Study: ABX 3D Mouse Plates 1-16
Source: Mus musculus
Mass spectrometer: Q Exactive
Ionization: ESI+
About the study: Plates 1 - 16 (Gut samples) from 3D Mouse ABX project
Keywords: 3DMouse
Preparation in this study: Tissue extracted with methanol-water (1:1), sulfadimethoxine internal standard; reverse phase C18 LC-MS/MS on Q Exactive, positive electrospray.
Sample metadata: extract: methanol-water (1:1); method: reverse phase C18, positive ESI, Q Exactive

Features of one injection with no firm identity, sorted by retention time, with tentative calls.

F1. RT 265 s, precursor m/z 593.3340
- main peaks: 344.1734 [C19H24N2O4+•], 86.0965 [C5H12N+], 343.1646 [C19H23N2O4+], 70.0653 [C4H8N+], 120.0810 [C8H10N+], 72.0811 [C4H10N+], 593.3320 [C33H45N4O6+ precursor], 110.0715 [C5H8N3+], 180.1023 [C10H14NO2+], 129.1024
Assignment: Best ion formula, uncertain: C33H45N4O6+. Class: Tetrapyrroles and derivatives. A better scan would help confirm this.
Chance of each structure for C33H44N4O6 [M+H]+: CCC1=C(C)C(Cc2[nH]c(C=C3N=C(CC4NC(=O)C(C)C4CC)C(C)=C3CCC(=O)O)c(CCC(=O)O)c2C)NC1=O (in silico), p=0.11; other, p=0.89

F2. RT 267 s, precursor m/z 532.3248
- main peaks: 532.3261 [C28H47NNaO7+ precursor], 86.0965 [C5H12N+], 201.1242, 413.2670 [C24H38NaO4+], 129.1024, 70.0655 [C4H8N+], 142.0477 [C4H9NNaO3+], 84.0809 [C5H10N+], 470.3253 [C27H45NNaO4+ loss of CH2O3]
- other peaks: 514.3160 [C28H45NNaO6+ loss of H2O]
Assignment: Likely Thr-CA, CC(O)C(NC(=O)CCC(C)C1CCC2C3C(O)CC4CC(O)CCC4(C)C3CC(O)C12C)C(=O)O or a close isomer (C28H47NO7, [M+Na]+). Class: Steroids and steroid derivatives.
Chance of each structure for C28H47NO7 [M+Na]+: CC(O)C(NC(=O)CCC(C)C1C(O)CC2C3C(O)CC4CC(O)CCC4(C)C3CCC21C)C(=O)O (in silico), p=0.07; Thr-CA, CC(O)C(NC(=O)CCC(C)C1CCC2C3C(O)CC4CC(O)CCC4(C)C3CC(O)C12C)C(=O)O, p=0.06; other, p=0.87

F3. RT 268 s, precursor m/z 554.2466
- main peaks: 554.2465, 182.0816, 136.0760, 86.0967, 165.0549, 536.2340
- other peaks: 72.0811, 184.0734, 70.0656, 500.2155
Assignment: Precursor loses 3 H2O to 500.2155. Ranked ion formulas (unconfirmed): C23H40NO14+ (score 0.77, explains 79%). The first would be C23H39NO14 as [M+H]+. If C23H40NO14+: fragments: 536.2340 C23H38NO13+, 500.2155 C23H34NO11+, 182.0816 C9H12NO3+, 165.0549 C9H9O3+, 136.0760 C8H10NO+, 86.0967 C5H12N+, 72.0811 C4H10N+, 70.0656 C4H8N+.

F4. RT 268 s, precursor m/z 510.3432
- main peaks: 353.2482, 120.0656 [C4H10NO3+], 474.2677, 209.1329 [C16H17+], 385.2190, 335.2373, 456.3126 [C28H42NO4+ loss of 3 H2O], 245.1539 [C16H21O2+], 319.2419, 271.1704 [C18H23O2+]
Assignment: The ion is C28H48NO7+. Class: Steroids and steroid derivatives.

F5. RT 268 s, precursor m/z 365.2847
- main peaks: 365.2842 [C26H37O+ precursor], 347.2737 [C26H35+ loss of H2O], 95.0858 [C7H11+], 239.1808 [C18H23+]
- other peaks: 138.0553, 307.2417 [C23H31+ loss of C3H6O], 107.0856 [C8H11+], 147.1173 [C11H15+], 159.1175 [C12H15+], 171.1170 [C13H15+]
Assignment: Best ion formula, uncertain: C26H37O+. A better scan would help confirm this.
Chance of each structure for C26H36O [M+H]+: Cc1ccc(CC2CCC3C2CCC2C3CC=C3CC(O)CCC32C)cc1, p=0.11; C=CC(=CC=CC)C1=CCC2C3CC=C4CC(O)CCC4(C)C3CCC12C, p=0.05; C=CC=CC(=CC)C1=CCC2C3CC=C4CC(O)CCC4(C)C3CCC12C, p=0.05; other, p=0.79

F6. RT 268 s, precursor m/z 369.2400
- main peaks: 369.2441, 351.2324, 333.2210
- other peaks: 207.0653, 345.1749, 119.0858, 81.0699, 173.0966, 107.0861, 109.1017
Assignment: By mass alone: 119.0858 C9H11+, 109.1017 C8H13+, 107.0861 C8H11+, 81.0699 C6H9+.

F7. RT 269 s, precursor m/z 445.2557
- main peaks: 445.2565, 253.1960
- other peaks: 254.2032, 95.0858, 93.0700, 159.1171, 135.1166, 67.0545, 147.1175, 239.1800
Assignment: By mass alone: 159.1171 C12H15+, 147.1175 C11H15+, 135.1166 C10H15+, 95.0858 C7H11+, 93.0700 C7H9+, 67.0545 C5H7+.

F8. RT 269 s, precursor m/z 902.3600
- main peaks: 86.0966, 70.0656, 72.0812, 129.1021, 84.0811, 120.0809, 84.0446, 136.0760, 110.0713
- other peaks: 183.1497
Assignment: By mass alone: 136.0760 C8H10NO+, 120.0809 C8H10N+, 110.0713 C5H8N3+, 86.0966 C5H12N+, 84.0811 C5H10N+, 84.0446 C4H6NO+, 72.0812 C4H10N+, 70.0656 C4H8N+. Possible markers: 136.0760 (tyrosine immonium), 120.0809 (phenylalanine immonium), 110.0713 (histidine immonium).
